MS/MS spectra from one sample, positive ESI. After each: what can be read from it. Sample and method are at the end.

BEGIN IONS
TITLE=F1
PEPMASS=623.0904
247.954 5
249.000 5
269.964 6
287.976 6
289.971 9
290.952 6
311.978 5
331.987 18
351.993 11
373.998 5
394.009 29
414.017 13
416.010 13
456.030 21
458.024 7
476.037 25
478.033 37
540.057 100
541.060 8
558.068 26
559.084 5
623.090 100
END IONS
Formula candidates: C18H29N2O18P2+ (score 0.11, explains 100%). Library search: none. Retention 11.1 min.

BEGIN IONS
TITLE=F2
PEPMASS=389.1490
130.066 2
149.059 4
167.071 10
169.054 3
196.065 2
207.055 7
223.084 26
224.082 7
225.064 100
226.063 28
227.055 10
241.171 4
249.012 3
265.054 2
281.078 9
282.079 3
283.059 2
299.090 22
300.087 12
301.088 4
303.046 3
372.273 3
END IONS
Reads as metal adduct ion. Retention 11.2 min.

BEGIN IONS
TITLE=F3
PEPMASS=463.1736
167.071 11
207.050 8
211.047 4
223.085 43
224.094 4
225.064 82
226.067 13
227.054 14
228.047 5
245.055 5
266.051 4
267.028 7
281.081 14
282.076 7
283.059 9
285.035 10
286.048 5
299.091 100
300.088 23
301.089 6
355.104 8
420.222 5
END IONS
Reads as metal adduct ion. Retention 11.6 min.

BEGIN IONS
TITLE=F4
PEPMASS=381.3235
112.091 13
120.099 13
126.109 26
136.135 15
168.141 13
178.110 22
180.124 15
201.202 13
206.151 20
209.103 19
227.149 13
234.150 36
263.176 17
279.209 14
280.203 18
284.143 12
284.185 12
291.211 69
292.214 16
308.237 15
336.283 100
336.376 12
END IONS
Formula: undetermined. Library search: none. Retention 12.2 min.

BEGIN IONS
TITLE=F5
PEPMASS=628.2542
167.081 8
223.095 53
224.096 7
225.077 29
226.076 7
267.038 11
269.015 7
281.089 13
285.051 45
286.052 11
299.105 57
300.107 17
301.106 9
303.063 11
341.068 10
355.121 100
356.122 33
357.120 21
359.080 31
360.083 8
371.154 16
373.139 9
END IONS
Reads as siloxane background ion. A better scan would help confirm this. Retention 12.4 min.

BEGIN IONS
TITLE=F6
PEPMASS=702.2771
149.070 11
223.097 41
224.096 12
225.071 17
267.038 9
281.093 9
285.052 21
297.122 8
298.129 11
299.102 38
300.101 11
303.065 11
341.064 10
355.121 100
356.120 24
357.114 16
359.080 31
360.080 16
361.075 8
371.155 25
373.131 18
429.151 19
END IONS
Reads as siloxane background ion. A better scan would help confirm this. Retention 12.8 min.

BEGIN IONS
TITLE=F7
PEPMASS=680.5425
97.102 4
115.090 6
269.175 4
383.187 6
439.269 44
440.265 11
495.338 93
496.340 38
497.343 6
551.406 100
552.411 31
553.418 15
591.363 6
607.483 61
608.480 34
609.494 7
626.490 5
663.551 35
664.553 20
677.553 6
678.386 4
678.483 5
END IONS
Formula candidates: C35H74N3O9+ (score 0.10, explains 83%). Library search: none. Retention 12.8 min.

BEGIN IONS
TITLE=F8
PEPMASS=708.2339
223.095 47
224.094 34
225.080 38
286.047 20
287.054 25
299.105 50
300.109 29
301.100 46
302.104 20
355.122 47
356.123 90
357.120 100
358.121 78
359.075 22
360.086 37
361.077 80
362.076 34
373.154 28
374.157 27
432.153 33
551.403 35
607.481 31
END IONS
Formula candidates: C29H42NO19+ (score 0.08, explains 91%). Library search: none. Retention 12.9 min.

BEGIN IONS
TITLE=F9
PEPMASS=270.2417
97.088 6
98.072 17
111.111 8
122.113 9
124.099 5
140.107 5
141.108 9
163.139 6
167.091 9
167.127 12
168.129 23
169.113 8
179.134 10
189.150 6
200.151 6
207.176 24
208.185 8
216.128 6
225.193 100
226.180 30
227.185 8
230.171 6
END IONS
Best ion formula, uncertain: C16H32NO2+. A better scan would help confirm this. Some main peaks are unassigned, so the spectrum may be mixed. Retention 13.0 min.

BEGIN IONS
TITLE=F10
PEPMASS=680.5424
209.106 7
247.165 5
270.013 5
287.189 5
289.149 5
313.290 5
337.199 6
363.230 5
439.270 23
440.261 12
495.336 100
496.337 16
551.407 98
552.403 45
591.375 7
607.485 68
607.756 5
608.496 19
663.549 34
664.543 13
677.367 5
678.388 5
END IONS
Formula candidates: C35H74N3O9+ (score 0.08, explains 82%). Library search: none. Retention 13.4 min.

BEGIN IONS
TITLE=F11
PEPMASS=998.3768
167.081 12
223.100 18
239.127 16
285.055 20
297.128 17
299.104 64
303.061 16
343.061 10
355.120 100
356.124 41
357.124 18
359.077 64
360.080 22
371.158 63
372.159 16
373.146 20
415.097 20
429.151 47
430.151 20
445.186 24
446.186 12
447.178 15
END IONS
Reads as siloxane background ion. A better scan would help confirm this. Retention 13.5 min.

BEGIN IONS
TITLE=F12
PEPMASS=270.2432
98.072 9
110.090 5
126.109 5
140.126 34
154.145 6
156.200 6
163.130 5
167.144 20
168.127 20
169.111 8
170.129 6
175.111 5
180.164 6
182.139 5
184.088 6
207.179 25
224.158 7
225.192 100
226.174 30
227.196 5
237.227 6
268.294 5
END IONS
Best ion formula, uncertain: C16H32NO2+. Some main peaks are unassigned, so the spectrum may be mixed. Retention 13.6 min.

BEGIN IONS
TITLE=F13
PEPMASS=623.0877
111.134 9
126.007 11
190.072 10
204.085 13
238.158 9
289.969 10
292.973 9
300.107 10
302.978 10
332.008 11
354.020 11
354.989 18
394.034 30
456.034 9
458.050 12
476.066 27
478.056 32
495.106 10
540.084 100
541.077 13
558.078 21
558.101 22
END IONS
Formula candidates: C18H29N2O18P2+ (score 0.09, explains 100%). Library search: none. Retention 13.8 min.

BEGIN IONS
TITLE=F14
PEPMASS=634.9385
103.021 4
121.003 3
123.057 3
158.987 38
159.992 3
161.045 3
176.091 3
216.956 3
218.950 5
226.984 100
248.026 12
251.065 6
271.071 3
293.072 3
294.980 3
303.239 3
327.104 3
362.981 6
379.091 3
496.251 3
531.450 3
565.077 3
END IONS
Reads as inorganic or metal-containing ion. Retention 14.1 min.

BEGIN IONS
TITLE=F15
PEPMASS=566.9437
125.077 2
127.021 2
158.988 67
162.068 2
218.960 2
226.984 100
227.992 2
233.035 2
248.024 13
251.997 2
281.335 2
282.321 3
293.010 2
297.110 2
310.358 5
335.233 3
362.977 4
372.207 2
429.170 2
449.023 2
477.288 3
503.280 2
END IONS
Reads as inorganic or metal-containing ion. A better scan would help confirm this. Retention 14.1 min.

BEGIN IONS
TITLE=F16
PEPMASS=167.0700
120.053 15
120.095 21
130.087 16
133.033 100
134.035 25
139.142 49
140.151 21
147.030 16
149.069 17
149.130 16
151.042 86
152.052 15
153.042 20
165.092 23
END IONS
Best ion formula, uncertain: C9H11O3+. Some main peaks are unassigned, so the spectrum may be mixed. Retention 18.5 min.

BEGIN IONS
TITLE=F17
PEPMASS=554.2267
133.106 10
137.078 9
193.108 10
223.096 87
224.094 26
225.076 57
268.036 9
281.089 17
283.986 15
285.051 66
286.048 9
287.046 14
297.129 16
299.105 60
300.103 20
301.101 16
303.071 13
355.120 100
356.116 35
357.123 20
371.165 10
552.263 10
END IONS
Formula candidates: C26H36NO12+ (score 0.14, explains 94%). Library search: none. Retention 20.0 min.

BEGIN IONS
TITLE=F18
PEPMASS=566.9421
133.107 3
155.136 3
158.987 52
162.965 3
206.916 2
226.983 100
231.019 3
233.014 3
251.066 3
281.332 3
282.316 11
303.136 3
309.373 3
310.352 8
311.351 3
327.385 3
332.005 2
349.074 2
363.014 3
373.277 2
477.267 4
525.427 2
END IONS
Reads as inorganic or metal-containing ion. A better scan would help confirm this. Retention 20.2 min.

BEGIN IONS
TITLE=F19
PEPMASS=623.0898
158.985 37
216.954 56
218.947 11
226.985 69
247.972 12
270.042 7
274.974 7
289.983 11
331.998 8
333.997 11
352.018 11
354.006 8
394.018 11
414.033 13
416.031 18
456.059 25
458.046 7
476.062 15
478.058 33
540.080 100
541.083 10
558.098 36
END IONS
Formula candidates: C18H29N2O18P2+ (score 0.13, explains 100%). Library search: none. Retention 20.2 min.

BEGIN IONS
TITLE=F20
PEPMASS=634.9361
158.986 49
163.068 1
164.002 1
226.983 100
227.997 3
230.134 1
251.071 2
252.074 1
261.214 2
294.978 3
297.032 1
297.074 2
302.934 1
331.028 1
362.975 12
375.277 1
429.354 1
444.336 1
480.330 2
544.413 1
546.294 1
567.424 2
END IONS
Reads as inorganic or metal-containing ion. Retention 20.2 min.

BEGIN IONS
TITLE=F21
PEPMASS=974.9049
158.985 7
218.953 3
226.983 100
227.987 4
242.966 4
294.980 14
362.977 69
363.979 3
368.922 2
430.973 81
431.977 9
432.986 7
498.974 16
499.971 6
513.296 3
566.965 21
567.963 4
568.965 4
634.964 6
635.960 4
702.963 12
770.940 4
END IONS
Best ion formula, uncertain: C62H120NO6+. A better scan would help confirm this. Some main peaks are unassigned, so the spectrum may be mixed. Retention 20.3 min.

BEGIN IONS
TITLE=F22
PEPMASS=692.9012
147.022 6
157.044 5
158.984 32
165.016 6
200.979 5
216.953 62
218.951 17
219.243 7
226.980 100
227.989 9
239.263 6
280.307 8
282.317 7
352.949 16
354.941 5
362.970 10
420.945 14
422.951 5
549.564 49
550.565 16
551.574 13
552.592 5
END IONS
Reads as inorganic or metal-containing ion. A better scan would help confirm this. Retention 20.4 min.

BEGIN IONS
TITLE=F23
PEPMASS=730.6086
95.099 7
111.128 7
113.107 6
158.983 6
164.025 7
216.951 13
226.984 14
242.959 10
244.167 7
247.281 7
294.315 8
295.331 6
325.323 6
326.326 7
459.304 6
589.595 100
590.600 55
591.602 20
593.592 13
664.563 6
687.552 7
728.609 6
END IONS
Mass differences fit C2H8NO4P to 589.595. Low-mass fragments fit 113.107 C6H13N2+. Formula: undetermined. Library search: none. Retention 20.5 min.

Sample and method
Study organism: Colostethus panamansis
Instrument: maXis
Medium: R2A broth
Extract: ethyl acetate
Setting: dorsal skin
Dataset: 3D molecular cartography of the Panamanian rocket frog Colostethus panamansis (Dendrobatidae)
